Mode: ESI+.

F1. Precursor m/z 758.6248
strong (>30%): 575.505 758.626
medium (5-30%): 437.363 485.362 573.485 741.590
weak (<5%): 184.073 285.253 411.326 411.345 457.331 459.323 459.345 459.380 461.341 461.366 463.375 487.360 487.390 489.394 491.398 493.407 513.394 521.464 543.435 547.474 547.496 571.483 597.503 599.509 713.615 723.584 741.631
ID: Assigned ions: 575.505 C37H67O4+, 573.485 C37H65O4+, 485.362 C31H49O4+, 437.363 C27H49O4+. Tentative composition C47H84NO6+. Retention time: 8.9 min.

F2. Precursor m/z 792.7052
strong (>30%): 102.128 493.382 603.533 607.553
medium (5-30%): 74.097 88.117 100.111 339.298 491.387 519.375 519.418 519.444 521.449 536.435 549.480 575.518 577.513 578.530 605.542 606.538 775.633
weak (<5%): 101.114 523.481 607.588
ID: Tentative composition C49H94NO6+. Likely class: Glycerolipids. This scan alone may not settle the call. Retention time: 8.9 min.

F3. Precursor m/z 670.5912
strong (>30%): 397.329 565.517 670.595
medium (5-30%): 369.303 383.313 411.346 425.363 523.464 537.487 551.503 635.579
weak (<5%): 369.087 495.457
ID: Likely formula C40H76O6 ([M+NH4]+, ion C40H80NO6+). Likely class: Glycerolipids. Retention time: 8.9 min.

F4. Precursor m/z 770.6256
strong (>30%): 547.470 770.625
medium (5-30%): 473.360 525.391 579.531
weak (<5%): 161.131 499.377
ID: Fragments: 579.531 C37H71O4+, 547.470 C35H63O4+, 525.391 C34H53O4+, 473.360 C30H49O4+. Tentative composition C48H84NO6+. Retention time: 8.9 min.

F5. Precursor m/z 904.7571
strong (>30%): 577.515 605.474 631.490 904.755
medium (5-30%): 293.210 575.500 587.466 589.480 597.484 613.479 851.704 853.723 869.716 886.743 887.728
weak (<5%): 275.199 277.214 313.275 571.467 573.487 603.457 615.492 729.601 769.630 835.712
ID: Tentative composition C55H102NO8+. Retention time: 8.9 min.

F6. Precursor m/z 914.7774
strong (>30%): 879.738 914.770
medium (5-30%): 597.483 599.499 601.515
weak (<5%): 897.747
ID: Tentative composition C57H104NO7+. Another ion of the same compound would help confirm this. Retention time: 8.9 min.

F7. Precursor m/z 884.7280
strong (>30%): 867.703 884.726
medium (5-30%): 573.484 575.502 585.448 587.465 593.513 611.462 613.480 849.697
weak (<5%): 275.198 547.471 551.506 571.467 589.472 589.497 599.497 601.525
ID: Precursor loses NH3 to 867.703, H2O + NH3 to 849.697. Formula: undetermined. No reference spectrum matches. Retention time: 9.0 min.

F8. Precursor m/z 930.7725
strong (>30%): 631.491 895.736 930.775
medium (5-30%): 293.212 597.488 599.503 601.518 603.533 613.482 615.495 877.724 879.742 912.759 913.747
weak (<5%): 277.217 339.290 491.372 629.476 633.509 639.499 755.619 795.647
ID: Precursor loses NH3 to 913.747, H2O + NH3 to 895.736. Assigned ions: 895.736 C57H99O7+, 631.491 C39H67O6+, 615.495 C39H67O5+, 613.482 C39H65O5+, 603.533 C39H71O4+, 601.518 C39H69O4+. Tentative composition C57H104NO8+. Retention time: 9.0 min.

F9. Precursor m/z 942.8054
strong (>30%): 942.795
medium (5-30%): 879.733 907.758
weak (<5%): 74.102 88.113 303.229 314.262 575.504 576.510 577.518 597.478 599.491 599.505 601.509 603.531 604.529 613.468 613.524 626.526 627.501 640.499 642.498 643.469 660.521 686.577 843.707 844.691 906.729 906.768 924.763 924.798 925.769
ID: Precursor loses H2O to 924.798. Tentative composition C59H108NO7+. This scan alone may not settle the call. Retention time: 9.0 min.

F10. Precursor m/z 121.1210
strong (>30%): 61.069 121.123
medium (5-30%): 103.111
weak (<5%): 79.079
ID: Precursor loses H2O to 103.111. Tentative composition C6H17O2+. Much of the strong signal is not assigned to this ion. Retention time: 9.0 min.

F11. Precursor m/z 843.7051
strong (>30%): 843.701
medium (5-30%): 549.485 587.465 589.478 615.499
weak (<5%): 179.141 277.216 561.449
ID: Tentative composition C53H95O7+. Another ion of the same compound would help confirm this. Retention time: 9.1 min.

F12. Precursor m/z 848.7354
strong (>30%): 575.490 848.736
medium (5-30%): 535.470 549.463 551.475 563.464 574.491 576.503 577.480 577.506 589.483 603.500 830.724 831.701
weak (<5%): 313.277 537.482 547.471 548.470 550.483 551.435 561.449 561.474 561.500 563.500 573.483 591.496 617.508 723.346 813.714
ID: Assigned ions: 830.724 C52H96NO6+, 589.483 C37H65O5+, 577.480 C36H65O5+, 575.490 C33H67O7+. Tentative composition C52H98NO7+. Retention time: 9.1 min.

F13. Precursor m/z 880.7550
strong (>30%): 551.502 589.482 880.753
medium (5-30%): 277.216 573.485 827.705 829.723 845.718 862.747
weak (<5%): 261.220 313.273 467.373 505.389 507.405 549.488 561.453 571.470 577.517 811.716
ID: Precursor loses H2O to 862.747, H2O + NH3 to 845.718. Composition C53H102NO8+; not identified further. Retention time: 9.1 min.

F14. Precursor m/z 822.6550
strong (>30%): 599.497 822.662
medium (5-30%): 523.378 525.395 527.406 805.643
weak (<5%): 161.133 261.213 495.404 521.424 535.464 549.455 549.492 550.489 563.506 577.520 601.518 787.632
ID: Peaks explained: 601.518 C39H69O4+, 525.395 C34H53O4+, 523.378 C34H51O4+, 161.133 C12H17+. Tentative composition C52H88NO6+. Retention time: 9.1 min.

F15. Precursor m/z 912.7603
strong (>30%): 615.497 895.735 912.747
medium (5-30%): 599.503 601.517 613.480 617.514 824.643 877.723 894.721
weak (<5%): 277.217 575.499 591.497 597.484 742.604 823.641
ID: Precursor loses NH3 to 895.735, H2O + NH3 to 877.723. Fragments: 895.735 C57H99O7+, 615.497 C39H67O5+. Tentative composition C57H102NO7+. Retention time: 9.1 min.

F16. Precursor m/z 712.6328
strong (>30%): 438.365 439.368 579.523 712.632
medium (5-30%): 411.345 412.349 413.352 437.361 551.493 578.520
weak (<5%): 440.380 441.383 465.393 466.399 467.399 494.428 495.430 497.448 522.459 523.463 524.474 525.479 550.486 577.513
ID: Tentative composition C43H84NO6+. The selected precursor is its M+2 isotope peak. Retention time: 9.1 min.

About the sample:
Run type: pooled QC
Method: positive ion mode
Data set: Metabolomics Workbench ST000675 - GNPS - Effects of rosiglitazone treatment on lipid composition
